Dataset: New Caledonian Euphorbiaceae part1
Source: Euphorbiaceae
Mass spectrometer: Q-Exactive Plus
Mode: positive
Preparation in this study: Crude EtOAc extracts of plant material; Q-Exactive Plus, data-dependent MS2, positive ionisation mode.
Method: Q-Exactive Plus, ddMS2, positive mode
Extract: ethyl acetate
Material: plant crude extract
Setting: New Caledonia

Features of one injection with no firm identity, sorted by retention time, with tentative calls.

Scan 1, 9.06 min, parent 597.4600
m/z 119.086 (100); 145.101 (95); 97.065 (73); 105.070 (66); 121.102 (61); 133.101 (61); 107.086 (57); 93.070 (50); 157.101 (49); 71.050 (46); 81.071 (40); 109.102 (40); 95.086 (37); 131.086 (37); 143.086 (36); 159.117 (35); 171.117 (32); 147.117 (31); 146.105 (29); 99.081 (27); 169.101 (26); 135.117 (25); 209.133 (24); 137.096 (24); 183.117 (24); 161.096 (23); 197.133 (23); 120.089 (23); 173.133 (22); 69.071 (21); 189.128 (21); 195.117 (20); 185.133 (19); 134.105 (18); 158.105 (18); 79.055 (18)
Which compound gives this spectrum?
By mass alone: 173.133 C13H17+, 171.117 C13H15+, 169.101 C13H13+, 159.117 C12H15+, 157.101 C12H13+, 147.117 C11H15+, 145.101 C11H13+, 143.086 C11H11+, 137.096 C9H13O+, 131.086 C10H11+, 119.086 C9H11+, 109.102 C8H13+, 107.086 C8H11+, 105.070 C8H9+, 99.081 C6H11O+, 97.065 C6H9O+, 95.086 C7H11+, 93.070 C7H9+, 81.071 C6H9+, 79.055 C6H7+, 71.050 C4H7O+. Formula: undetermined. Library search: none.

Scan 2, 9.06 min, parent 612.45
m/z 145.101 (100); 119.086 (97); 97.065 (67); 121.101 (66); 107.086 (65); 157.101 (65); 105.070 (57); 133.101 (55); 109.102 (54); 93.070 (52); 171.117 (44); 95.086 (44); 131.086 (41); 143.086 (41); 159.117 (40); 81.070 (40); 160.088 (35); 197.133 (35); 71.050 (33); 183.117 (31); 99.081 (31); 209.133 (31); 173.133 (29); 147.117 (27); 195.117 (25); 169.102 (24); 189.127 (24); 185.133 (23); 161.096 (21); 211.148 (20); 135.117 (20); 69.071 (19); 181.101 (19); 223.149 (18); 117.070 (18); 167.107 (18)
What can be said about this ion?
By mass alone: 173.133 C13H17+, 171.117 C13H15+, 169.102 C13H13+, 159.117 C12H15+, 157.101 C12H13+, 147.117 C11H15+, 145.101 C11H13+, 143.086 C11H11+, 131.086 C10H11+, 119.086 C9H11+, 117.070 C9H9+, 109.102 C8H13+, 107.086 C8H11+, 105.070 C8H9+, 99.081 C6H11O+, 97.065 C6H9O+, 95.086 C7H11+, 93.070 C7H9+, 81.070 C6H9+. Formula: undetermined. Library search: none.

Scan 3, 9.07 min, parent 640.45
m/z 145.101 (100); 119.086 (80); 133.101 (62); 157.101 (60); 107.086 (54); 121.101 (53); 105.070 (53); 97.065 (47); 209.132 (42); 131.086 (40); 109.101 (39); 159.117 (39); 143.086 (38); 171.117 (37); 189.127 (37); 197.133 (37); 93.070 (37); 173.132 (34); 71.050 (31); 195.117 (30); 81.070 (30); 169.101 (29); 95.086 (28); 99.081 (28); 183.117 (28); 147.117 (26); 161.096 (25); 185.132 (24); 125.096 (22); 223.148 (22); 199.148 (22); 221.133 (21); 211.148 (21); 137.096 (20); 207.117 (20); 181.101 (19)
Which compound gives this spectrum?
By mass alone: 173.132 C13H17+, 171.117 C13H15+, 169.101 C13H13+, 159.117 C12H15+, 157.101 C12H13+, 147.117 C11H15+, 145.101 C11H13+, 143.086 C11H11+, 137.096 C9H13O+, 131.086 C10H11+, 125.096 C8H13O+, 119.086 C9H11+, 109.101 C8H13+, 107.086 C8H11+, 105.070 C8H9+, 99.081 C6H11O+, 97.065 C6H9O+, 95.086 C7H11+, 93.070 C7H9+, 81.070 C6H9+, 71.050 C4H7O+. Formula: undetermined. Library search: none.

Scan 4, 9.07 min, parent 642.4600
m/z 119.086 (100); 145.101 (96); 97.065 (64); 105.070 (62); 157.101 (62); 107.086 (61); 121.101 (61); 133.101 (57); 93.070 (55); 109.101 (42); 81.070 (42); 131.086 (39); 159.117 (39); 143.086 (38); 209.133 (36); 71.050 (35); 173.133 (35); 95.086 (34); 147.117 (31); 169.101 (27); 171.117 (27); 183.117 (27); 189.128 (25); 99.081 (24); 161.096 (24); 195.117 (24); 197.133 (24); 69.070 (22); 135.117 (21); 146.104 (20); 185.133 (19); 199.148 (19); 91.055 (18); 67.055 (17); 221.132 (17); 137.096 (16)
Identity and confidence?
By mass alone: 173.133 C13H17+, 171.117 C13H15+, 169.101 C13H13+, 159.117 C12H15+, 157.101 C12H13+, 147.117 C11H15+, 145.101 C11H13+, 143.086 C11H11+, 137.096 C9H13O+, 131.086 C10H11+, 119.086 C9H11+, 109.101 C8H13+, 107.086 C8H11+, 105.070 C8H9+, 99.081 C6H11O+, 97.065 C6H9O+, 95.086 C7H11+, 93.070 C7H9+, 91.055 C7H7+, 81.070 C6H9+, 71.050 C4H7O+, 69.070 C5H9+, 67.055 C5H7+. Formula: undetermined. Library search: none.

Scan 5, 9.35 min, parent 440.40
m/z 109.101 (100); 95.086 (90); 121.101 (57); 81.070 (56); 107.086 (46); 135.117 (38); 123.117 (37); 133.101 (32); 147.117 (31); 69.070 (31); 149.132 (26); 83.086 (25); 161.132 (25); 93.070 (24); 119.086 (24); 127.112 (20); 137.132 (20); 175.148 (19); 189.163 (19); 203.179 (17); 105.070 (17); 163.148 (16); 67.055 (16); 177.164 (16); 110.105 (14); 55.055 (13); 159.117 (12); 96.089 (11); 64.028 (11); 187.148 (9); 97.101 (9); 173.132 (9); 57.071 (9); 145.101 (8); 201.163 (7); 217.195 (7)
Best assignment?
By mass alone: 173.132 C13H17+, 163.148 C12H19+, 161.132 C12H17+, 159.117 C12H15+, 149.132 C11H17+, 147.117 C11H15+, 145.101 C11H13+, 137.132 C10H17+, 127.112 C8H15O+, 123.117 C9H15+, 119.086 C9H11+, 109.101 C8H13+, 107.086 C8H11+, 105.070 C8H9+, 97.101 C7H13+, 95.086 C7H11+, 93.070 C7H9+, 83.086 C6H11+, 81.070 C6H9+, 69.070 C5H9+, 67.055 C5H7+, 57.071 C4H9+, 55.055 C4H7+. Formula: undetermined. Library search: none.

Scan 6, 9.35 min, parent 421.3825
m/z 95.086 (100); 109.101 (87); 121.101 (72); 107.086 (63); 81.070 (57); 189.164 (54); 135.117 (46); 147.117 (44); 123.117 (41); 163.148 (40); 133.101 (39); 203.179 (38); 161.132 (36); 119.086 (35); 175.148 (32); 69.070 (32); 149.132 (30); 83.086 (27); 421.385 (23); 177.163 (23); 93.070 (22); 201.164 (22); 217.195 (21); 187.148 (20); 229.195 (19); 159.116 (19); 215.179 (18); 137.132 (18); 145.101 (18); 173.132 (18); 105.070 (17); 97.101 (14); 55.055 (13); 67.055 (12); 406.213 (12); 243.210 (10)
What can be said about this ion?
By mass alone: 173.132 C13H17+, 161.132 C12H17+, 149.132 C11H17+, 147.117 C11H15+, 145.101 C11H13+, 137.132 C10H17+, 123.117 C9H15+, 119.086 C9H11+, 109.101 C8H13+, 107.086 C8H11+, 105.070 C8H9+, 97.101 C7H13+, 95.086 C7H11+, 93.070 C7H9+, 83.086 C6H11+, 81.070 C6H9+, 69.070 C5H9+, 67.055 C5H7+. Formula: undetermined. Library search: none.

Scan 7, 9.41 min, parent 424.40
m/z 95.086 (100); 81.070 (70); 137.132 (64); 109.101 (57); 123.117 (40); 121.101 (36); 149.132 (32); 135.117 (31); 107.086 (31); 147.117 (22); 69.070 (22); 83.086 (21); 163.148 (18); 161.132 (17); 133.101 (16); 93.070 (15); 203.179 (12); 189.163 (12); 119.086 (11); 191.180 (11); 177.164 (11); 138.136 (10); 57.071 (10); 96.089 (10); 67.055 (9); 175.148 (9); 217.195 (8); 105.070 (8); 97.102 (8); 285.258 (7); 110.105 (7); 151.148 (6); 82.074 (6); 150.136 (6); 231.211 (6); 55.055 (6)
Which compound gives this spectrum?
Best ion formula, uncertain: C31H51+. What was isolated is the M+1 isotope of that ion. Confidence 0.66.

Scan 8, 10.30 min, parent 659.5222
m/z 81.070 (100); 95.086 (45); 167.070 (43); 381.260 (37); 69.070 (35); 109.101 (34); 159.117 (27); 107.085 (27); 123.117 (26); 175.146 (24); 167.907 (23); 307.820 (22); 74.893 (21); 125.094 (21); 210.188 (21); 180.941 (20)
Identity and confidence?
By mass alone: 159.117 C12H15+, 123.117 C9H15+, 109.101 C8H13+, 95.086 C7H11+, 81.070 C6H9+, 69.070 C5H9+. Formula: undetermined. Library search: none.

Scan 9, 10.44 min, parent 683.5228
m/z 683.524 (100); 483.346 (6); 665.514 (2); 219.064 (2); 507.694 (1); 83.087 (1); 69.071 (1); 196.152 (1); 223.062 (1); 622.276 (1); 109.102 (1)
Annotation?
By mass alone: 109.102 C8H13+. Formula: undetermined. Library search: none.

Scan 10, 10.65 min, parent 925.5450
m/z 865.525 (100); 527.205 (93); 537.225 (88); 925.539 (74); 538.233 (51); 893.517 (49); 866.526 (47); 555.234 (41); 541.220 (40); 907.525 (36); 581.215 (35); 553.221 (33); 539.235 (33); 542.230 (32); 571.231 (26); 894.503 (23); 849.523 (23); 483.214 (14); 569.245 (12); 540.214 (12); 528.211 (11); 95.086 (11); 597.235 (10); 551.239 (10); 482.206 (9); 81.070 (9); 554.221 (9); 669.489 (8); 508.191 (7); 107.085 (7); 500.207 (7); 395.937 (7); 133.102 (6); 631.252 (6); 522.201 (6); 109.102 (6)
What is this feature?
By mass alone: 107.085 C8H11+, 95.086 C7H11+, 81.070 C6H9+. Formula: undetermined. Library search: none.

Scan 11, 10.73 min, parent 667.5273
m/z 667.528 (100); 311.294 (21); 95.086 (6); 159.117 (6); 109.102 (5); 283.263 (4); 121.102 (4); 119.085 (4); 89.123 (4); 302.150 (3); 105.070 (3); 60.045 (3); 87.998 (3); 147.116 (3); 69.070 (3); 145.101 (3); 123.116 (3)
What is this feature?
By mass alone: 159.117 C12H15+, 145.101 C11H13+, 119.085 C9H11+, 109.102 C8H13+, 105.070 C8H9+, 95.086 C7H11+, 69.070 C5H9+. Formula: undetermined. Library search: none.

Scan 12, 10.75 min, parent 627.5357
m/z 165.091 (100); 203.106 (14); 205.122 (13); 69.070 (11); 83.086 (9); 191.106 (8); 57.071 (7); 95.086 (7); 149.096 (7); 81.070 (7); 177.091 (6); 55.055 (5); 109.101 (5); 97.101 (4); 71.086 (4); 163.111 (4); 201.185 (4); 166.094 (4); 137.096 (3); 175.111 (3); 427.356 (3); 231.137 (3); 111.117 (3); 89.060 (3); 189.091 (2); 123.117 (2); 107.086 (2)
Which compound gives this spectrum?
By mass alone: 149.096 C10H13O+, 95.086 C7H11+, 83.086 C6H11+, 81.070 C6H9+, 69.070 C5H9+, 57.071 C4H9+, 55.055 C4H7+. Formula: undetermined. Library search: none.

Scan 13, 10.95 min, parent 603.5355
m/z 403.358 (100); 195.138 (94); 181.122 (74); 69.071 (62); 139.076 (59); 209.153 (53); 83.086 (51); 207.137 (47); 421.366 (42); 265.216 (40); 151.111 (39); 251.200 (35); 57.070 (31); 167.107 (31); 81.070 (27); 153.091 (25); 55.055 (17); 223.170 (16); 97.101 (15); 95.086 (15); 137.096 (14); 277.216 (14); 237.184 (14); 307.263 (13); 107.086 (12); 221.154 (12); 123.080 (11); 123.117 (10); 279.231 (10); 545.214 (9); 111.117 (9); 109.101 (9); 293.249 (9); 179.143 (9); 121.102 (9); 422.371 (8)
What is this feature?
By mass alone: 137.096 C9H13O+, 123.117 C9H15+, 123.080 C8H11O+, 111.117 C8H15+, 109.101 C8H13+, 107.086 C8H11+, 97.101 C7H13+, 95.086 C7H11+, 83.086 C6H11+, 81.070 C6H9+, 69.071 C5H9+, 57.070 C4H9+, 55.055 C4H7+. Formula: undetermined. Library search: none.
